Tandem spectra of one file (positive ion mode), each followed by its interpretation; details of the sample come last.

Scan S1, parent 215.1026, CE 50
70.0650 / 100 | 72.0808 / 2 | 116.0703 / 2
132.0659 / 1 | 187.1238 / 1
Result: Likely formula C9H14N2O4 ([M+H]+, ion C9H15N2O4+). Estimated probability 0.88. The spectrum may be mixed. Observed at 19.1 min.
Peak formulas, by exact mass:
  70.0650 = C4H8N+ (C5H7NO4 lost)

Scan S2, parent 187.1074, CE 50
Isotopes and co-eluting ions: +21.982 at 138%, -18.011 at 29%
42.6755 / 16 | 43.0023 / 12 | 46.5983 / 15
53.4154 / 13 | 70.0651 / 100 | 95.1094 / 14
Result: Likely formula C8H14N2O3 ([M+H]+, ion C8H15N2O3+). Estimated probability 0.71. Observed at 19.1 min.
Peak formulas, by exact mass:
  70.0651 = C4H8N+ (C4H7NO3 lost)
Structure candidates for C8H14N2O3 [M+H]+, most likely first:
  Alanyl-proline, CC(N)C(=O)N1CCCC1C(=O)O: 6%
  Methyl prolylglycinate, COC(=O)CNC(=O)C1CCCN1: 6%
  not listed: 88%

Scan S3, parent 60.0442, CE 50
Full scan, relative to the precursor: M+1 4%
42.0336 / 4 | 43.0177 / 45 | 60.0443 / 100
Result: Ion formula C2H6NO+; adduct and structure open. Estimated probability 1.00. Observed at 19.1 min.
Peak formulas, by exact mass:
  60.0443 = C2H6NO+ precursor
  43.0177 = C2H3O+ (NH3 lost)
  42.0336 = C2H4N+ (H2O lost)

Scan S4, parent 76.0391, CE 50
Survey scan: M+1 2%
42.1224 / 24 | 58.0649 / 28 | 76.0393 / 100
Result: Tentative composition C2H6NO2+. A better scan would help confirm this. Observed at 19.1 min.

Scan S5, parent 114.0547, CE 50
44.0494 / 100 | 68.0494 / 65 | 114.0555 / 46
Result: Likely formula C5H7NO2 ([M+H]+, ion C5H8NO2+). Class: Carboxylic acids and derivatives. Estimated probability 0.83. The spectrum may be mixed. Observed at 19.2 min.
Peak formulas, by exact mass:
  114.0555 = C5H8NO2+ precursor
  68.0494 = C4H6N+ (CH2O2 lost)
  44.0494 = C2H6N+ (C3H2O2 lost)
Structure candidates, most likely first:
  1-Pyrroline-5-carboxylic acid, O=C(O)C1CCC=N1 as [M+H]+: 11%
  Acetic acid, 2-(prop-2-ynylamino)-, C#CCNCC(=O)O as [M+H]+: 6%
  Propargylglycine, C#CCC(N)C(=O)O as [M+H]+: 6%
  4-hydroxyproline, O=C(O)C1CC(O)CN1 as [M+H-H2O]+: 3%
  not listed: 74%

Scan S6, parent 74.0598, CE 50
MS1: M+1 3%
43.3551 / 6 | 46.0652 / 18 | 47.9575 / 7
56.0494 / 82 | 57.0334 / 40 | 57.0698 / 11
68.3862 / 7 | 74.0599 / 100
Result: Likely formula C3H7NO ([M+H]+, ion C3H8NO+). Estimated probability 0.88. Observed at 19.2 min.
Peak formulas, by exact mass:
  74.0599 = C3H8NO+ precursor
  57.0334 = C3H5O+ (NH3 lost)
  56.0494 = C3H6N+ (H2O lost)
  46.0652 = C2H8N+ (CO lost)
Structure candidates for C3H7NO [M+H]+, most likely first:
  Aminoacetone, CC(=O)CN: 39%
  Propanamide, CCC(N)=O: 9%
  2-aminoprop-2-en-1-ol, C=C(N)CO: 3%
  not listed: 49%

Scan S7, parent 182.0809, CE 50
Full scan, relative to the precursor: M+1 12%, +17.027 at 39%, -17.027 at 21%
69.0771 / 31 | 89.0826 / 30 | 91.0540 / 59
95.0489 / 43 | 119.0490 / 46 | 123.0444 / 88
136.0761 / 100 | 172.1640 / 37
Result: Likely Tyrosine, NC(Cc1ccc(O)cc1)C(=O)O (C9H11NO3, [M+H]+). Estimated probability 0.90. Observed at 19.2 min.
Peak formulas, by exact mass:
  136.0761 = C8H10NO+ tyrosine immonium
  123.0444 = C7H7O2+ (C2H5NO lost)
  119.0490 = C8H7O+ (CH5NO2 lost)
  95.0489 = C6H7O+ from *c1ccc(O)cc1
  91.0540 = C7H7+ benzyl/tropylium
Structure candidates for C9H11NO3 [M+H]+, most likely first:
  Tyrosine, NC(Cc1ccc(O)cc1)C(=O)O: 90%
  not listed: 10%

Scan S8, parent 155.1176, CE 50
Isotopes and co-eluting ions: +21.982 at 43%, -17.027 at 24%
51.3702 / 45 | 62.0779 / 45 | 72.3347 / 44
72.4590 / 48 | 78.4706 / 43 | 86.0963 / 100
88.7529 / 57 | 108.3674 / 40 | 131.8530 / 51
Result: Likely formula C8H14N2O ([M+H]+, ion C8H15N2O+). Much of the strong signal is not assigned to this ion. Observed at 19.2 min.

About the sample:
Organism: Escherichia coli
Acquired on: Thermo Orbitrap Exploris 240
Strain: clinical isolate
Treatment: untreated growth control
Material: culture supernatant
Time: 4 h
Dataset: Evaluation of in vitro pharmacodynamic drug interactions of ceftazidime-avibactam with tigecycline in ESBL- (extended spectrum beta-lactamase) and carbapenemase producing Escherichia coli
